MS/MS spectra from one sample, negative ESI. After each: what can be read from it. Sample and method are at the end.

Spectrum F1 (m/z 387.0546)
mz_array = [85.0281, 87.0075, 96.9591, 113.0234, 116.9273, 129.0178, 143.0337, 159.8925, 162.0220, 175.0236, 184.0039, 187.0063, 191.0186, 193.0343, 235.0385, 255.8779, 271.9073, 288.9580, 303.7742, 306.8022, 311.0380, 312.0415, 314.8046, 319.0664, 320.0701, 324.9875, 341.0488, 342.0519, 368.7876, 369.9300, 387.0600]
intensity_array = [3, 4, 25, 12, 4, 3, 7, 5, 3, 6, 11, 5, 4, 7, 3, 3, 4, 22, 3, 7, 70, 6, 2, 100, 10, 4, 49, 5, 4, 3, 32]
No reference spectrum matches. Tentative formulas, best first: C19H15O7S-, score 0.44; C11H19N2O9S2-, score 0.36. Precursor loses CH2O2 to 341.0488. CE 20.

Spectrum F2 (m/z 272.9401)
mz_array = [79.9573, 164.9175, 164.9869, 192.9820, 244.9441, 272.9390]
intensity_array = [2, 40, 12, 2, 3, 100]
Likely inorganic or metal-containing ion. CE 15.

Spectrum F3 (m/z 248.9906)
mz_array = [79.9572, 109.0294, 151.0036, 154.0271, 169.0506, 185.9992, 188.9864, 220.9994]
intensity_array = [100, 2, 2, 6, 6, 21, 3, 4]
Tentative composition C8H9O5S2-. CE 30.
Assigned peaks: 169.0506 C8H9O4- (OS2 lost); 185.9992 C7H6O4S-•

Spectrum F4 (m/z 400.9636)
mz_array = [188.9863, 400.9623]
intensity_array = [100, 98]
Likely inorganic or metal-containing ion. A better scan would help confirm this. CE 10.

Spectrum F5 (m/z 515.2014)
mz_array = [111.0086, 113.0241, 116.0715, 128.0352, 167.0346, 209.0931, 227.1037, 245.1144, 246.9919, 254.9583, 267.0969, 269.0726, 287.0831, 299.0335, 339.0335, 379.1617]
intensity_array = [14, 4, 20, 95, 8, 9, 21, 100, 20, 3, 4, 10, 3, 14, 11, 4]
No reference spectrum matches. Formula: undetermined. Fragments with one fitting formula: 128.0352 C5H6NO3-, 116.0715 C5H10NO2-, 111.0086 C5H3O3-. CE 30.

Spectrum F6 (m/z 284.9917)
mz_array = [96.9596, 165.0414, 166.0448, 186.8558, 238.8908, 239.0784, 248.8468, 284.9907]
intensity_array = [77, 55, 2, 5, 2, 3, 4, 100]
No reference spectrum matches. Tentative formulas, best first: C7H9O10S-, score 0.09. CE 10.

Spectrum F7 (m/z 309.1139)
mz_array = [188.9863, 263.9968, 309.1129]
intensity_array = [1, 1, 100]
Composition C11H21N2O6S-; not identified further. A better scan would help confirm this. CE 10.

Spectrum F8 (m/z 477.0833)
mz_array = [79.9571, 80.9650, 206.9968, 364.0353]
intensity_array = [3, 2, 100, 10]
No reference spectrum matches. Tentative formulas, best first: C17H21N2O12S-, score 0.08. CE 30.

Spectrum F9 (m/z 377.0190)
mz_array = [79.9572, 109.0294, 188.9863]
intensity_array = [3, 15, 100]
Likely inorganic or metal-containing ion. CE 30.

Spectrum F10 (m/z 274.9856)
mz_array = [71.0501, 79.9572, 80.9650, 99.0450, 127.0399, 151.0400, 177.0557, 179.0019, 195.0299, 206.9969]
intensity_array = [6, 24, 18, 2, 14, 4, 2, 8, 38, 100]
Ion C9H7O8S-, likely [M-H]- of C9H8O8S; structure open. A better scan would help confirm this. CE 30.
Assigned peaks: 80.9650 HO3S- (C9H6O5 lost); 127.0399 C6H7O3- (C3O5S lost); 195.0299 C9H7O5- (SO3 lost)

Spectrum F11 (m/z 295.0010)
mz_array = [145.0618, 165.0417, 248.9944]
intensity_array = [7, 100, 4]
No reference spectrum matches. Tentative formulas, best first: C6H9N4O6P2-, score 0.14. CE 30.

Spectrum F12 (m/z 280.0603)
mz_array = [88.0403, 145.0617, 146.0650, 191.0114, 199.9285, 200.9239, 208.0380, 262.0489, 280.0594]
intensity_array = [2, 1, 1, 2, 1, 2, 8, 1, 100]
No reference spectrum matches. Formula: undetermined. Precursor loses H2O to 262.0489. Fragments with one fitting formula: 88.0403 C3H6NO2-. CE 20.

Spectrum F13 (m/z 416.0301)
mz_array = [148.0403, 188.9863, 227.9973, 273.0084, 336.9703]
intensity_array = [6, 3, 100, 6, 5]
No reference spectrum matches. Tentative formulas, best first: C15H14NO11S-, score 0.65. The first would be C15H15NO11S as [M-H]-. Under C15H14NO11S-: main product ions: 273.0084 C10H9O7S-, 227.9973 C8H6NO5S-, 148.0403 C8H6NO2-. CE 30.

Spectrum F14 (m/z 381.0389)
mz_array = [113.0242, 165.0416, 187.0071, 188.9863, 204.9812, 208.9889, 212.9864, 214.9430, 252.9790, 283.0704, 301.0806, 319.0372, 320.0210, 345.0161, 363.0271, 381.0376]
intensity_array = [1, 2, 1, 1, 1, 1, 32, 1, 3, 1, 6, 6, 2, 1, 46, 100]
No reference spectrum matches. Tentative formulas, best first: C15H13N2O8S-, score 0.10. Precursor loses H2O to 363.0271, SO3 to 301.0806. CE 25.

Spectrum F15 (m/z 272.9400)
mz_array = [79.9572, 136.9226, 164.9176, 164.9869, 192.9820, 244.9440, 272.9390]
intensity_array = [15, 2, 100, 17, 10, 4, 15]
Likely inorganic or metal-containing ion. CE 25.

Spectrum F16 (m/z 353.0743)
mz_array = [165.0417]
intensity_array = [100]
Tentative composition C11H12F3N4O6-. This ion alone may not settle the call. CE 25.

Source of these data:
Organism listed for the study: Homo sapiens
Project: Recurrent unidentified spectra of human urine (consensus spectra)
